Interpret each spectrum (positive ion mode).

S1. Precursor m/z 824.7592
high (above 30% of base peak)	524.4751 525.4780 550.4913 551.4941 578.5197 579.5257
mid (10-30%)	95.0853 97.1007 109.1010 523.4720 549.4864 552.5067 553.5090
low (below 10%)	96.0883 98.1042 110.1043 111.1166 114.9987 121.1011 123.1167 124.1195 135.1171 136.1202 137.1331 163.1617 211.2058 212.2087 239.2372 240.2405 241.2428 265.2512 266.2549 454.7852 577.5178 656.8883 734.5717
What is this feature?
Best ion formula, uncertain: C51H100NO6+. What was isolated is the M+2 isotope of that ion. It comes off at 1664 s.

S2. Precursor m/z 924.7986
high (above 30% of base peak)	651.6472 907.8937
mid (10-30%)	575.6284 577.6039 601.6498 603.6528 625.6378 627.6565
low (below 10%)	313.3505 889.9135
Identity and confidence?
Composition C59H106NO6+; not identified further. A better scan would help confirm this. It comes off at 1654 s.

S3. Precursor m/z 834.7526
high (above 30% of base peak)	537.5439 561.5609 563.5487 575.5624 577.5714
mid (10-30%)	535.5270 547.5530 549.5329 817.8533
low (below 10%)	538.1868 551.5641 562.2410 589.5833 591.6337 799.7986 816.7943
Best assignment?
Best ion formula, uncertain: C52H100NO6+. It comes off at 1656 s.

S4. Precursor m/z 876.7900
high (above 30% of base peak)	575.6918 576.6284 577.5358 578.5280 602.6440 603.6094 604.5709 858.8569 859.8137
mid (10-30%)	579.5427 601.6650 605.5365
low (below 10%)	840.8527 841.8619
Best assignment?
Best ion formula, uncertain: C55H104NO6+. What was isolated is the M+2 isotope of that ion. It comes off at 1662 s.

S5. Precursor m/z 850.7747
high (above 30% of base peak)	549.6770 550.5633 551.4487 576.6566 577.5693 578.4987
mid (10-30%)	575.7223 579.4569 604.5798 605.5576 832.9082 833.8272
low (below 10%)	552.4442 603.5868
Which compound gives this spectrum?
Best ion formula, uncertain: C53H102NO6+. What was isolated is the M+2 isotope of that ion. It comes off at 1660 s.

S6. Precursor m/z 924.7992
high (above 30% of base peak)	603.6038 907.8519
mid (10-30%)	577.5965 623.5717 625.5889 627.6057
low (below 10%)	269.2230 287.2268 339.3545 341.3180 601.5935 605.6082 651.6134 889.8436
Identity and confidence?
Best ion formula, uncertain: C59H106NO6+. A better scan would help confirm this. It comes off at 1664 s.

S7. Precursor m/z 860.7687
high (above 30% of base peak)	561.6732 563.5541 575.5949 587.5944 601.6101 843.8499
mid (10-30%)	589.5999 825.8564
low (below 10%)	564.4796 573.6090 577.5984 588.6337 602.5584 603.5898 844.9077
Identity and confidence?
Composition C54H102NO6+; not identified further. A better scan would help confirm this. It comes off at 1650 s.

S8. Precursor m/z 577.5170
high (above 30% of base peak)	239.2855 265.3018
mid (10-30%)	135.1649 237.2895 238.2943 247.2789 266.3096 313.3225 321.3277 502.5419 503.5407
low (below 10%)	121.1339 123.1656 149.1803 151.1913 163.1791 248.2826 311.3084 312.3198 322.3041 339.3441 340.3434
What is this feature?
Composition C37H69O4+; not identified further. A better scan would help confirm this. It comes off at 1662 s.

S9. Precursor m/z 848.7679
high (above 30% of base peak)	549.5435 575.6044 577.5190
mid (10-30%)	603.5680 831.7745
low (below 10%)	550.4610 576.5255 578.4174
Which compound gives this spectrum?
Composition C53H102NO6+; not identified further. A better scan would help confirm this. It comes off at 1660 s.

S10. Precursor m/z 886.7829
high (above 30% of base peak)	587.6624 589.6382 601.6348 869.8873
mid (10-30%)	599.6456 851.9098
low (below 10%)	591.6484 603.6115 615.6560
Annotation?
Composition C56H104NO6+; not identified further. A better scan would help confirm this. It comes off at 1651 s.

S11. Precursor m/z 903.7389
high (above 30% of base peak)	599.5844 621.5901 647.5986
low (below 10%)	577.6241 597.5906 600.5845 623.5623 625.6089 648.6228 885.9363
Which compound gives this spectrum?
Composition C57H100NaO6+; not identified further. A better scan would help confirm this. It comes off at 1659 s.

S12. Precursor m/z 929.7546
high (above 30% of base peak)	625.6278 647.6123 673.6314 [C41H85O6+]
mid (10-30%)	597.6052 599.6283 648.5959 649.6193
low (below 10%)	623.6088 [C42H80NaO+] 626.5865 674.5948 911.9460
What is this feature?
Best ion formula, uncertain: C59H102NaO6+. It comes off at 1656 s.

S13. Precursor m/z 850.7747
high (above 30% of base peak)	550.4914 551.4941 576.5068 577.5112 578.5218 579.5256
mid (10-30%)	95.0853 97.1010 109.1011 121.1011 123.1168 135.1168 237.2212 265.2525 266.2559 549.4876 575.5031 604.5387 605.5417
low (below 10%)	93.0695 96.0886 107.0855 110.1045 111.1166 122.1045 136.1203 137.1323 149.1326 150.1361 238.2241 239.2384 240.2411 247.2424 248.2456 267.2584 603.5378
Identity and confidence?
Composition C53H102NO6+; not identified further. What was isolated is the M+2 isotope of that ion. It comes off at 1660 s.

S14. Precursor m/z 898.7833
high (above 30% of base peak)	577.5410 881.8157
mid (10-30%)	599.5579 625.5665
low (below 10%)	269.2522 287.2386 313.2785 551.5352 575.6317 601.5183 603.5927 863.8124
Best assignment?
Best ion formula, uncertain: C57H104NO6+. (p = 0.87). It comes off at 1658 s.

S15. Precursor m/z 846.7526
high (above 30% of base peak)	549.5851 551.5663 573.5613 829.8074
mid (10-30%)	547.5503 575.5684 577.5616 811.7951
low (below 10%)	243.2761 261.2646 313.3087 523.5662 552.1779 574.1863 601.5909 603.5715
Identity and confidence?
Composition C53H100NO6+; not identified further. A better scan would help confirm this. It comes off at 1650 s.

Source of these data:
MS platform: LTQ Velos ETD
Method: LC-MS/MS lipidomics positive mode
Run type: pooled QC
Study: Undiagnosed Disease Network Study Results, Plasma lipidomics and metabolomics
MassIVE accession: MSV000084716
